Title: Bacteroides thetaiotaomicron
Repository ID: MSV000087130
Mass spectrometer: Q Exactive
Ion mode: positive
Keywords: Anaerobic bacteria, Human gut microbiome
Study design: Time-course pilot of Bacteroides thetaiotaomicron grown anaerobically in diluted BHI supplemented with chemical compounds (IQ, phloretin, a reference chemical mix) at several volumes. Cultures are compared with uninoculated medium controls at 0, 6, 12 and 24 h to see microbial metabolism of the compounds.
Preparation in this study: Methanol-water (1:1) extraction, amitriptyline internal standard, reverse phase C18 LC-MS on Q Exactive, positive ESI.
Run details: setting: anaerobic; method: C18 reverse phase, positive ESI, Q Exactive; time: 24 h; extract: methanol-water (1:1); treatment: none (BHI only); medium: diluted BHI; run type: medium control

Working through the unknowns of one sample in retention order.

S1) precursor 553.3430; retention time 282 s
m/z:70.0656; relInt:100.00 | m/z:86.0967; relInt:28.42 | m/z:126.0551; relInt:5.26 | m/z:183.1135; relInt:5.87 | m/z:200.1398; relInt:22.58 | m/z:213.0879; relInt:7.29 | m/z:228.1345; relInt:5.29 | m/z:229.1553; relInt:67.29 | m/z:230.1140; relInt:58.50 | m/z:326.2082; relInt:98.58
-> Low-mass fragments fit 126.0551 C6H8NO2+, 86.0967 C5H12N+, 70.0656 C4H8N+. Often a marker: 86.0967 (leucine or isoleucine immonium), 70.0656 (proline immonium); isomers are possible. Tentative formulas, best first: C28H49N4O5S+, score 0.29. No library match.

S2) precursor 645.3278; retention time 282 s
m/z:56.0501; relInt:19.23; ann:C3H6N+ | m/z:70.0656; relInt:100.00; ann:C4H8N+ | m/z:72.0815; relInt:13.04; ann:C4H10N+ | m/z:86.0967; relInt:77.15; ann:C5H12N+ | m/z:104.0531; relInt:54.25; ann:C4H10NS+ | m/z:181.0981; relInt:13.92; ann:C9H13N2O2+ | m/z:199.1088; relInt:12.67; ann:C9H15N2O3+ | m/z:209.0926; relInt:16.05; ann:C10H13N2O3+ | m/z:217.1373; relInt:34.57; ann:C10H21N2OS+ | m/z:340.1342; relInt:29.91
-> Ion formula probably C28H49N6O9S+.
Possible structures for C28H48N6O9S [M+H]+ (probability): CCC(C)C(NC(=O)C(CCSC)NC(=O)C1CCCN1C(=O)C(N)CCC(=O)O)C(=O)NCC(=O)NC(C(=O)O)C(C)C, p=0.19; something else, p=0.81

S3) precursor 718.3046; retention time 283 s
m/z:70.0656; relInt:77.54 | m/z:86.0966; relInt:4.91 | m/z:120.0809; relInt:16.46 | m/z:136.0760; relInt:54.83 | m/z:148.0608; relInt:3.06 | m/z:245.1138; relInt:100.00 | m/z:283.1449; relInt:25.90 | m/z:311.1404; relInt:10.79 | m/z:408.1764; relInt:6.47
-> Low-mass fragments fit 136.0760 C8H10NO+, 120.0809 C8H10N+, 70.0656 C4H8N+. Often a marker: 136.0760 (tyrosine immonium), 120.0809 (phenylalanine immonium), 70.0656 (proline immonium); isomers are possible. Tentative formulas, best first: C31H48N3O16+, score 0.10. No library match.

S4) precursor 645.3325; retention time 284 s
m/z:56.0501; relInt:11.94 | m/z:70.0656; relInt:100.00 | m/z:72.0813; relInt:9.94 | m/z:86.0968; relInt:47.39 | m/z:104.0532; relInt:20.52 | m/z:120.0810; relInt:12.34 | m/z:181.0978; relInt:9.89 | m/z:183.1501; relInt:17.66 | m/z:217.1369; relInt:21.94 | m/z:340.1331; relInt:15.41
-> Low-mass fragments fit 120.0810 C8H10N+, 86.0968 C5H12N+, 72.0813 C4H10N+, 70.0656 C4H8N+, 56.0501 C3H6N+. Often a marker: 86.0968 (leucine or isoleucine immonium), 70.0656 (proline immonium); isomers are possible. No formula scored well. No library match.

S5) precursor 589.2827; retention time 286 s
m/z:70.0656; relInt:100.00; ann:C4H8N+ | m/z:72.0812; relInt:11.02; ann:C4H10N+ | m/z:84.0810; relInt:13.72; ann:C5H10N+ | m/z:86.0967; relInt:92.77; ann:C5H12N+ | m/z:116.0709; relInt:13.22; ann:C5H10NO2+ | m/z:173.0561; relInt:12.46; ann:C6H9N2O4+ | m/z:227.1032; relInt:13.17; ann:C10H15N2O4+ | m/z:240.1349; relInt:11.18; ann:C11H18N3O3+ | m/z:304.1512; relInt:15.70; ann:C12H22N3O6+ | m/z:344.1812; relInt:11.99
-> Ion C24H41N6O11+, likely [M+H]+ of C24H40N6O11; structure open. This scan alone may not settle the call.

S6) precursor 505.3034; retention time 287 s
m/z:70.0656; relInt:60.64; ann:C4H8N+ | m/z:86.0967; relInt:11.02; ann:C5H12N+ | m/z:136.0760; relInt:13.94; ann:C8H10NO+ | m/z:183.1500; relInt:3.61 | m/z:229.1552; relInt:100.00; ann:C11H21N2O3+ | m/z:249.1602; relInt:8.39; ann:C14H21N2O2+
-> Tentatively CCC(C)C(NC(=O)C1CCCN1C(=O)C(NC(=O)C(N)Cc1ccc(O)cc1)C(C)CC)C(=O)O or a related isomer (C26H40N4O6, [M+H]+).

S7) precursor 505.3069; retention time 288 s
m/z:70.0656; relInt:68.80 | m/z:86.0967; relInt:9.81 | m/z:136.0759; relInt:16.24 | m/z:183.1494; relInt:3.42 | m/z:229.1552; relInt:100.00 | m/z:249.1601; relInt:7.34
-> Tentative formulas, best first: C31H41N2O4+, score 0.75. If right, neutral C31H40N2O4, [M+H]+. Assuming C31H41N2O4+: main product ions: 249.1601 C14H21N2O2+, 229.1552 C11H21N2O3+, 136.0759 C8H10NO+, 86.0967 C5H12N+, 70.0656 C4H8N+. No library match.

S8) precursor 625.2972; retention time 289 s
m/z:70.0656; relInt:100.00; ann:C4H8N+ | m/z:120.0810; relInt:78.86; ann:C8H10N+ | m/z:157.0974; relInt:19.98; ann:C7H13N2O2+ | m/z:165.1026; relInt:24.15; ann:C9H13N2O+ | m/z:166.0868; relInt:7.44; ann:C9H12NO2+ | m/z:185.0924; relInt:33.81; ann:C8H13N2O3+ | m/z:253.1186; relInt:15.23; ann:C12H17N2O4+ | m/z:259.1092; relInt:7.77; ann:C14H15N2O3+ | m/z:276.1349; relInt:13.20; ann:C14H18N3O3+ | m/z:350.1716; relInt:52.88; ann:C17H24N3O5+
-> Tentatively NC(=O)CCC(NC(=O)C(N)Cc1ccccc1)C(=O)N1CCCC1C(=O)NC(CO)C(=O)NC(Cc1ccccc1)C(=O)O or a related isomer (C31H40N6O8, [M+H]+). Class: Carboxylic acids and derivatives.
Possible structures for C31H40N6O8 [M+H]+ (probability): NC(=O)CCC(NC(=O)C(N)Cc1ccccc1)C(=O)N1CCCC1C(=O)NC(CO)C(=O)NC(Cc1ccccc1)C(=O)O, p=0.62; something else, p=0.38
